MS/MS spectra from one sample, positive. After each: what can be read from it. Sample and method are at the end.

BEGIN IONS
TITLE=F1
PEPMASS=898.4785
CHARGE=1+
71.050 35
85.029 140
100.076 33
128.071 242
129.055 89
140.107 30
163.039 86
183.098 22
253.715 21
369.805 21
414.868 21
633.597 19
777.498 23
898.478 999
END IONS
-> Ion formula probably C45H72NO17+. The call may need more than this one scan. Confidence 0.59. Retention 373 s.
Annotated peaks: m/z 898.478 C45H72NO17+ precursor; m/z 163.039 C9H7O3+; m/z 129.055 C6H9O3+; m/z 85.029 C4H5O2+; m/z 71.050 C4H7O+

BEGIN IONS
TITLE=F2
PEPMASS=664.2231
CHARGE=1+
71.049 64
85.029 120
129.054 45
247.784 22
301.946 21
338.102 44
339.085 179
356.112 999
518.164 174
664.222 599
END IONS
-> Likely formula C31H37NO15 ([M+H]+, ion C31H38NO15+). Confidence 0.86. Retention 373 s.
Annotated peaks: m/z 664.222 C31H38NO15+ precursor; m/z 518.164 C22H30O14+•; m/z 356.112 C19H18NO6+; m/z 339.085 C19H15O6+; m/z 338.102 C19H16NO5+; m/z 129.054 C6H9O3+; m/z 85.029 C4H5O2+; m/z 71.049 C4H7O+

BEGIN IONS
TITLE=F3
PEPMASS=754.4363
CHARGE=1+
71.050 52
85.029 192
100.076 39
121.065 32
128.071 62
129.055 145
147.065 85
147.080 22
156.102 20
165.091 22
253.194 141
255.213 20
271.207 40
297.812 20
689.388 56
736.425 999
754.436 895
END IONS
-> Likely formula C39H63NO13 ([M+H]+, ion C39H64NO13+). Confidence 0.84. Retention 378 s.
Annotated peaks: m/z 754.436 C39H64NO13+ precursor; m/z 736.425 C39H62NO12+; m/z 689.388 C38H57O11+; m/z 253.194 C19H25+; m/z 147.065 C6H11O4+; m/z 129.055 C6H9O3+; m/z 128.071 C6H10NO2+; m/z 85.029 C4H5O2+; m/z 71.050 C4H7O+
Ranked candidates for C39H63NO13 [M+H]+: 9% CC1OC(OC2C(OC3CCC4(C)C(=CCC5C4CCC4(C)C5CC5OC6(NCC(CO)CC6O)C(C)C54)C3)OC(CO)C(O)C2O)C(O)C(O)C1O (in silico); 5% CC1OC(OC2C(CO)OC(OC3CCC4(C)C(=CCC5C4CCC4(C)C5CC5OC6(NCC(CO)CC6O)C(C)C54)C3)C(O)C2O)C(O)C(O)C1O (in silico); 86% none of these

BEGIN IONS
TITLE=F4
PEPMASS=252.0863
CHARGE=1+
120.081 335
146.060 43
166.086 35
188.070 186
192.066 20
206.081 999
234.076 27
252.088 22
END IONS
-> Likely n-carboxyacetyl-d-phenylalanine, O=C(O)CC(=O)NC(Cc1ccccc1)C(=O)O (C12H13NO5, [M+H]+). Confidence 0.75. Retention 380 s.
Annotated peaks: m/z 252.088 C12H14NO5+ precursor; m/z 206.081 C11H12NO3+; m/z 188.070 C11H10NO2+; m/z 146.060 C9H8NO+; m/z 120.081 C8H10N+ phenylalanine immonium
Ranked candidates for C12H13NO5 [M+H]+: 75% n-carboxyacetyl-d-phenylalanine, O=C(O)CC(=O)NC(Cc1ccccc1)C(=O)O; 25% none of these

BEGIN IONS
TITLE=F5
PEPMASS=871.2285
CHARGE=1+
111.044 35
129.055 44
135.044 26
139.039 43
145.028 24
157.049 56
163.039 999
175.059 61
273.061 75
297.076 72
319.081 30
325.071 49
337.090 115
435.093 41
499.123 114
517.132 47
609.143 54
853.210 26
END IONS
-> Ion formula probably C41H43O21+. This ion alone may not settle the call. Confidence 0.89. Retention 380 s.
Annotated peaks: m/z 609.143 C27H29O16+; m/z 499.123 C25H23O11+; m/z 435.093 C20H19O11+; m/z 325.071 C18H13O6+; m/z 297.076 C17H13O5+; m/z 273.061 C11H13O8+; m/z 175.059 C7H11O5+; m/z 163.039 C9H7O3+; m/z 157.049 C7H9O4+; m/z 139.039 C7H7O3+; m/z 129.055 C6H9O3+

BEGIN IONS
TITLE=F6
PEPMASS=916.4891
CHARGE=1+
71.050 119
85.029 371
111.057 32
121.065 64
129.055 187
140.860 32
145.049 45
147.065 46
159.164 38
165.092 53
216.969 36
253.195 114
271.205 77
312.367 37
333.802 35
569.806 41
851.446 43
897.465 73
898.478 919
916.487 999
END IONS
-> Likely formula C45H73NO18 ([M+H]+, ion C45H74NO18+). Confidence 0.89. Retention 388 s.
Annotated peaks: m/z 916.487 C45H74NO18+ precursor; m/z 898.478 C45H72NO17+; m/z 271.205 C19H27O+; m/z 253.195 C19H25+; m/z 147.065 C6H11O4+; m/z 145.049 C6H9O4+; m/z 129.055 C6H9O3+; m/z 121.065 C8H9O+; m/z 85.029 C4H5O2+; m/z 71.050 C4H7O+
Ranked candidates for C45H73NO18 [M+H]+: 13% CC1OC(OC2C(OC3C(O)C(O)OC(CO)C3O)OC(CO)C(O)C2OC2CCC3(C)C(=CCC4C3CCC3(C)C4CC4OC5(NCC(CO)CC5O)C(C)C43)C2)C(O)C(O)C1O (in silico); 87% none of these

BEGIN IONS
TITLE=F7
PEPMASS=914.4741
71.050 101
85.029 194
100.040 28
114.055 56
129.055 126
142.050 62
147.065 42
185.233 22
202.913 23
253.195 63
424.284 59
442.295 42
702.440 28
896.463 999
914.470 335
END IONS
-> Mass differences fit H2O to 896.463. Low-mass fragments fit 142.050 C6H8NO3+, 129.055 C6H9O3+, 114.055 C5H8NO2+, 71.050 C4H7O+. Retention 390 s.

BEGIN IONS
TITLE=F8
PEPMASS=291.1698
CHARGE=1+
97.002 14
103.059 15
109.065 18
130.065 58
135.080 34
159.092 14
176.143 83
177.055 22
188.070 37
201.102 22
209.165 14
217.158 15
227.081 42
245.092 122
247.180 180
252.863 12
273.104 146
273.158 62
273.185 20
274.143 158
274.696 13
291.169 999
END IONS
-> Likely formula C16H22N2O3 ([M+H]+, ion C16H23N2O3+). Confidence 0.88. Retention 425 s.
Annotated peaks: m/z 291.169 C16H23N2O3+ precursor; m/z 274.143 C16H20NO3+; m/z 247.180 C15H23N2O+; m/z 209.165 C12H21N2O+; m/z 201.102 C12H13N2O+; m/z 188.070 C11H10NO2+; m/z 177.055 C10H9O3+; m/z 176.143 C12H18N+; m/z 159.092 C10H11N2+; m/z 135.080 C9H11O+; m/z 130.065 C9H8N+; m/z 109.065 C7H9O+

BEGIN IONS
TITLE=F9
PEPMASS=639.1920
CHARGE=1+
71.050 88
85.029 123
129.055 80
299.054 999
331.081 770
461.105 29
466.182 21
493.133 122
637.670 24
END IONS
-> [M+H]+ of C29H34O16; probably Ombuoside, COc1cc(O)c2c(=O)c(OC3OC(COC4OC(C)C(O)C(O)C4O)C(O)C(O)C3O)c(-c3ccc(OC)c(O)c3)oc2c1 or a near isomer. Confidence 0.74. Retention 437 s.
Annotated peaks: m/z 493.133 C23H25O12+; m/z 331.081 C17H15O7+; m/z 299.054 C16H11O6+; m/z 129.055 C6H9O3+; m/z 85.029 C4H5O2+; m/z 71.050 C4H7O+

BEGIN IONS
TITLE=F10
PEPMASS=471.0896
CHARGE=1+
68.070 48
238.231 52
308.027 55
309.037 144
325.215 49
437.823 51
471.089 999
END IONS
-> Likely formula C21H20O11 ([M+Na]+, ion C21H20NaO11+). Retention 440 s.

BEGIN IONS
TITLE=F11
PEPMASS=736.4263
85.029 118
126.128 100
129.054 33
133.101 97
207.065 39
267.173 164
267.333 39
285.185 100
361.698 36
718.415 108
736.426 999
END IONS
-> Ion formula probably C39H62NO12+. Confidence 0.51. Retention 448 s.
Annotated peaks: m/z 736.426 C39H62NO12+ precursor; m/z 718.415 C39H60NO11+; m/z 285.185 C19H25O2+; m/z 267.173 C19H23O+; m/z 207.065 C11H11O4+; m/z 133.101 C10H13+; m/z 129.054 C6H9O3+; m/z 126.128 C8H16N+; m/z 85.029 C4H5O2+

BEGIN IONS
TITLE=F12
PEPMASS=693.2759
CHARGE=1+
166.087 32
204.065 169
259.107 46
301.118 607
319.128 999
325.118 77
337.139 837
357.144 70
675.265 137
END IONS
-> Likely formula C35H40N4O11 ([M+H]+, ion C35H41N4O11+). Confidence 0.74. Retention 452 s.
Annotated peaks: m/z 675.265 C35H39N4O10+; m/z 357.144 C19H21N2O5+; m/z 337.139 C16H21N2O6+; m/z 325.118 C18H17N2O4+; m/z 319.128 C16H19N2O5+; m/z 301.118 C16H17N2O4+; m/z 259.107 C14H15N2O3+; m/z 204.065 C11H10NO3+
Ranked candidates for C35H40N4O11 [M+H]+: 11% COC(=O)C1C(=O)c2c([nH]c(Cc3[nH]c(C=O)c(C)c3CCO)c2C)C1c1[nH]c(C=C2NC(=O)C(C(O)CO)=C2CO)c(C)c1CCC(=O)O (in silico); 89% none of these

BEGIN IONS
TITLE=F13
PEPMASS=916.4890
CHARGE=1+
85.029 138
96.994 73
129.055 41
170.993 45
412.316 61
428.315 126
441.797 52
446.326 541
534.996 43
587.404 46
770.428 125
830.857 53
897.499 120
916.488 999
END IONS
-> Ion formula probably C45H74NO18+. Confidence 0.56. Retention 466 s.
Annotated peaks: m/z 916.488 C45H74NO18+ precursor; m/z 770.428 C36H66O17+•; m/z 446.326 C27H44NO4+; m/z 428.315 C27H42NO3+; m/z 129.055 C6H9O3+; m/z 85.029 C4H5O2+

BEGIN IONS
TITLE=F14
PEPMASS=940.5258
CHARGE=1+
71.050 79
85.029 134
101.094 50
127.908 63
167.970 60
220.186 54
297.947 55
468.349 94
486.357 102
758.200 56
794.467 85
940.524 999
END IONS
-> Ion formula probably C48H78NO17+. Retention 478 s.

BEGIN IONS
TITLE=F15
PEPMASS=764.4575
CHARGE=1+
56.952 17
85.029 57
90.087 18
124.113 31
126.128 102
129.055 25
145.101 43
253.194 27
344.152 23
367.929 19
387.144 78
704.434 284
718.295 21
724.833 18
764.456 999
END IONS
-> Low-mass fragments fit 145.101 C11H13+, 129.055 C6H9O3+, 126.128 C8H16N+, 85.029 C4H5O2+. Retention 485 s.

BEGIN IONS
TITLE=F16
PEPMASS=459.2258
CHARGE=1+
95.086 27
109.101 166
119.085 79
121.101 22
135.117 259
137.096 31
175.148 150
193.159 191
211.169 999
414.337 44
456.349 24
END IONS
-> Low-mass fragments fit 135.117 C10H15+, 119.085 C9H11+, 109.101 C8H13+. Tentative formulas, best first: C19H39O10S+, score 0.10. Retention 505 s.

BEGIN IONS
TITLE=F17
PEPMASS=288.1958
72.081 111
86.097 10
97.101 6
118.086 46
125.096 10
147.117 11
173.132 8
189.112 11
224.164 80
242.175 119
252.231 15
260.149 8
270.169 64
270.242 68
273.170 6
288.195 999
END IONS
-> Low-mass fragments fit 173.132 C13H17+, 147.117 C11H15+, 125.096 C8H13O+, 118.086 C5H12NO2+, 86.097 C5H12N+. Retention 512 s.

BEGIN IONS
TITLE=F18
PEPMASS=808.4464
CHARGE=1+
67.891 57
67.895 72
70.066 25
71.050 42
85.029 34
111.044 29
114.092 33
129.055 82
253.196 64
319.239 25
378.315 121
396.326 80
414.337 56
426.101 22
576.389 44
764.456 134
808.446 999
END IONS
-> Mass differences fit CO2 to 764.456. Low-mass fragments fit 129.055 C6H9O3+, 111.044 C6H7O2+. Retention 517 s.

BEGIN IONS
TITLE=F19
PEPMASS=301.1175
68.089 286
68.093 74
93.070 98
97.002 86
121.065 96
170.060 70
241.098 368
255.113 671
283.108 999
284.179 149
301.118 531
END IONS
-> Likely formula C16H16N2O4 ([M+H]+, ion C16H17N2O4+). Confidence 0.81. Retention 520 s.
Annotated peaks: m/z 301.118 C16H17N2O4+ precursor; m/z 283.108 C16H15N2O3+; m/z 255.113 C15H15N2O2+; m/z 241.098 C14H13N2O2+; m/z 170.060 C11H8NO+; m/z 121.065 C8H9O+; m/z 93.070 C7H9+
Ranked candidates for C16H16N2O4 [M+H]+: 5% C=CC1=C(C)C(=CC2=C(C)C(=CCC(=O)O)C(=O)N2)NC1=O (in silico); 5% C=CC1=C(C)C(=O)NC1=CC1=C(C)C(=CCC(=O)O)C(=O)N1 (in silico); 90% none of these

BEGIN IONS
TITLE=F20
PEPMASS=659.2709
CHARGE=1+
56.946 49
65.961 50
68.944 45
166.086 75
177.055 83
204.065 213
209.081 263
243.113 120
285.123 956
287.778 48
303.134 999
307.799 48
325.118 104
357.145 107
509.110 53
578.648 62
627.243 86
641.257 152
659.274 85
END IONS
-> Likely formula C35H38N4O9 ([M+H]+, ion C35H39N4O9+). Confidence 0.90. Retention 531 s.
Annotated peaks: m/z 659.274 C35H39N4O9+ precursor; m/z 627.243 C34H35N4O8+; m/z 357.145 C19H21N2O5+; m/z 325.118 C18H17N2O4+; m/z 303.134 C16H19N2O4+; m/z 285.123 C16H17N2O3+; m/z 243.113 C14H15N2O2+; m/z 204.065 C11H10NO3+; m/z 177.055 C10H9O3+; m/z 166.086 C9H12NO2+
Ranked candidates for C35H38N4O9 [M+H]+: 20% COC(=O)C1C(=O)c2c([nH]c(Cc3[nH]c(C=O)c(C)c3CCO)c2C)C1c1[nH]c(C=C2NC(=O)C(C3CO3)=C2C)c(C)c1CCC(=O)O (in silico); 80% none of these

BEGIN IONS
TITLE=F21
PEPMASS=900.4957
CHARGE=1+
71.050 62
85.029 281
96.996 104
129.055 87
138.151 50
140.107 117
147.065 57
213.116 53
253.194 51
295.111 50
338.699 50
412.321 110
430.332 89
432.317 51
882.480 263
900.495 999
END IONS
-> Ion formula probably C45H74NO17+. Confidence 0.88. Retention 540 s.
Annotated peaks: m/z 900.495 C45H74NO17+ precursor; m/z 430.332 C27H44NO3+; m/z 412.321 C27H42NO2+; m/z 295.111 C22H15O+; m/z 253.194 C19H25+; m/z 213.116 C14H15NO+•; m/z 147.065 C6H11O4+; m/z 140.107 C8H14NO+; m/z 129.055 C6H9O3+; m/z 85.029 C4H5O2+; m/z 71.050 C4H7O+

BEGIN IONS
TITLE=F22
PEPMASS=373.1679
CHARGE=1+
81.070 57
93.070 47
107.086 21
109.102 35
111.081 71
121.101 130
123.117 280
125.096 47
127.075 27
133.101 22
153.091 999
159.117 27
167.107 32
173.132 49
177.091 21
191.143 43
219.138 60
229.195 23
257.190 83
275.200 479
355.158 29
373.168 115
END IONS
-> Tentative formulas, best first: C18H29O6S+, score 0.61. If C18H29O6S+: fragments: 275.200 C18H27O2+, 219.138 C14H19O2+, 191.143 C13H19O+, 173.132 C13H17+, 153.091 C9H13O2+, 125.096 C8H13O+, 123.117 C9H15+, 121.101 C9H13+, 111.081 C7H11O+, 93.070 C7H9+, 81.070 C6H9+. Retention 549 s.

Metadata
Species: Solanum
Acquired on: Q Exactive Plus
Study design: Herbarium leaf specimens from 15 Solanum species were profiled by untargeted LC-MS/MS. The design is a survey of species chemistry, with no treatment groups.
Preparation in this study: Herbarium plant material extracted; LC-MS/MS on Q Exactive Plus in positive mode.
Method: positive mode, Q Exactive Plus
Material: herbarium plant specimen
Dataset: RFA Herbarium Solanum samples 2018
Accession: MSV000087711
